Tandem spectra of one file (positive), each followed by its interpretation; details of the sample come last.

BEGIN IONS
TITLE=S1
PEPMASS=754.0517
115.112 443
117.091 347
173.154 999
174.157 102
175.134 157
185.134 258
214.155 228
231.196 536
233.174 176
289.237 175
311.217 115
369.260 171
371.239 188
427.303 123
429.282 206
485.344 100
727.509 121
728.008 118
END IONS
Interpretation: By mass alone: 117.091 C6H13O2+, 115.112 C7H15O+. Elutes at 553 s.

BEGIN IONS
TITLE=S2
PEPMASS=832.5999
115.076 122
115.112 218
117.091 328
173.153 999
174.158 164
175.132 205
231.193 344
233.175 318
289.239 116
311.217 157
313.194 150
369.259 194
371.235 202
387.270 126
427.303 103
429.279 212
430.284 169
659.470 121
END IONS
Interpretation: By mass alone: 115.112 C7H15O+, 115.076 C6H11O2+. Elutes at 586 s.

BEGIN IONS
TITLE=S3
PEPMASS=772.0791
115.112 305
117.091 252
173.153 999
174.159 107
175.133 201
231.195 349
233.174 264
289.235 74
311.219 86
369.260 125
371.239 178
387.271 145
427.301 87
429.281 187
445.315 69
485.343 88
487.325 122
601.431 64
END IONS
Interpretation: By mass alone: 117.091 C6H13O2+, 115.112 C7H15O+. Elutes at 566 s.

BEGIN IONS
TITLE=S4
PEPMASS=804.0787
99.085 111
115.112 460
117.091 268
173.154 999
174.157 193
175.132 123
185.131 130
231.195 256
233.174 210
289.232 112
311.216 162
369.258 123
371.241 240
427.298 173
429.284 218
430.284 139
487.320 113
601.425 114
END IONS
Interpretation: By mass alone: 115.112 C7H15O+. Elutes at 575 s.

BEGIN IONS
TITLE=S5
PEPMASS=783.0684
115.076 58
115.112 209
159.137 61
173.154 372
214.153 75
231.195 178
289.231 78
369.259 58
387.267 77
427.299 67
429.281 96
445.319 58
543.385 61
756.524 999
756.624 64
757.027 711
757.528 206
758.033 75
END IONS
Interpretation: By mass alone: 115.112 C7H15O+, 115.076 C6H11O2+. Elutes at 560 s.

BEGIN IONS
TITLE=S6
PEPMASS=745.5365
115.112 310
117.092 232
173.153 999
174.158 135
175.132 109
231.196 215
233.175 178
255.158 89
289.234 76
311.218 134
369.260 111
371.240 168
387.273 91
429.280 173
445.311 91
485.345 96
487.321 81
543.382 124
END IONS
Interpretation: By mass alone: 117.092 C6H13O2+, 115.112 C7H15O+. Elutes at 554 s.

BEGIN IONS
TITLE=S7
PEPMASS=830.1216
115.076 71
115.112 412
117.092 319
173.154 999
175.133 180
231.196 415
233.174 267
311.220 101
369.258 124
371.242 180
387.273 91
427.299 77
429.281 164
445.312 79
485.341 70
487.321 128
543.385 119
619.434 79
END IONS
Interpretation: By mass alone: 115.112 C7H15O+, 115.076 C6H11O2+. Elutes at 591 s.

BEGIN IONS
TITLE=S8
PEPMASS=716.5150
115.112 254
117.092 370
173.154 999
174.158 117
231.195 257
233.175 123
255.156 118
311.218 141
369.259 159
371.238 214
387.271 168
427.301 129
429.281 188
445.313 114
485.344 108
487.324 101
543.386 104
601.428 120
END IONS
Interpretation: By mass alone: 117.092 C6H13O2+, 115.112 C7H15O+. Elutes at 544 s.

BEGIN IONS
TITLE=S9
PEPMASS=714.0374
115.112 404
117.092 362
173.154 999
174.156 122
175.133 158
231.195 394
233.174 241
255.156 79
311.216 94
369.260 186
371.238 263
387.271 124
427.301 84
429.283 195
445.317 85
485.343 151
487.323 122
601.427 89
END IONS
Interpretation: By mass alone: 117.092 C6H13O2+, 115.112 C7H15O+. Elutes at 544 s.

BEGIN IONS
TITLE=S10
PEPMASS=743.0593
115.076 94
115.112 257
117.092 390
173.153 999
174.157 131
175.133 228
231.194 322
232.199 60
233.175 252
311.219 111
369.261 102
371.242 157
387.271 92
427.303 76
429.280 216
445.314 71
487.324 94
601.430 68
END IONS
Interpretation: By mass alone: 115.076 C6H11O2+. Elutes at 554 s.

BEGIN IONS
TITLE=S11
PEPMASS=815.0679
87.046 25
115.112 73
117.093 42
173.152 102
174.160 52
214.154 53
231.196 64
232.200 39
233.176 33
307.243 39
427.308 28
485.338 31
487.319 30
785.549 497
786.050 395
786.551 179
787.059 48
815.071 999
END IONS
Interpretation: By mass alone: 115.112 C7H15O+. Elutes at 572 s.

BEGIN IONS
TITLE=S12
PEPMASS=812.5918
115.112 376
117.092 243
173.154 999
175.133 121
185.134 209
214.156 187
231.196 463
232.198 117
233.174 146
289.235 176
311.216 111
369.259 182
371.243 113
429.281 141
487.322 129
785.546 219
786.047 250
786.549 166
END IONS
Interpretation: By mass alone: 117.092 C6H13O2+, 115.112 C7H15O+. Elutes at 573 s.

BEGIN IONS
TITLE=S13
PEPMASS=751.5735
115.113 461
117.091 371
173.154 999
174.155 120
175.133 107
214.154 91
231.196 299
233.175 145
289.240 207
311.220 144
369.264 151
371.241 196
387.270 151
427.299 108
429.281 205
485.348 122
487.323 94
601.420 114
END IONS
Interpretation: No annotation. Elutes at 551 s.

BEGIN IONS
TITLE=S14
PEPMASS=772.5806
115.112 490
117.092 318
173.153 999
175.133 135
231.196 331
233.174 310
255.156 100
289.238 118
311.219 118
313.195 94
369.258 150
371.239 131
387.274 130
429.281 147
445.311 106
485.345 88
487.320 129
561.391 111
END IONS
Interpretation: By mass alone: 117.092 C6H13O2+, 115.112 C7H15O+. Elutes at 564 s.

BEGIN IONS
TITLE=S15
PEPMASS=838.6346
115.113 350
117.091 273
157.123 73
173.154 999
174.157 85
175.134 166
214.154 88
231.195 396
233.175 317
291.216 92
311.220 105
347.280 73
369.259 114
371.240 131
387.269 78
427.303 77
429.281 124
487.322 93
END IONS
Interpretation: By mass alone: 157.123 C9H17O2+, 117.091 C6H13O2+, 115.113 C7H15O+. Elutes at 586 s.

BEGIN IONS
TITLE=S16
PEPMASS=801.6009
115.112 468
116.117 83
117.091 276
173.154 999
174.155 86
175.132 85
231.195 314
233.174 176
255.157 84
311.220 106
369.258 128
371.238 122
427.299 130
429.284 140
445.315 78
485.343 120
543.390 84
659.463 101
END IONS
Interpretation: No annotation. Elutes at 575 s.

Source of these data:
Source: Homo sapiens
Acquired on: maXis
Preparation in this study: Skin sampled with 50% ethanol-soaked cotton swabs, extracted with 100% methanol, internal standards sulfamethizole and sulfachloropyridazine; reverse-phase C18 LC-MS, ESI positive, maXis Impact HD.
Side: Right
Method: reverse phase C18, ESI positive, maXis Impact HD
Extract: methanol 100%
Treatment: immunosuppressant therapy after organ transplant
Material: axilla skin swab
Time: clinic visit
Clinical group: transplant recipients, chronic illness
Data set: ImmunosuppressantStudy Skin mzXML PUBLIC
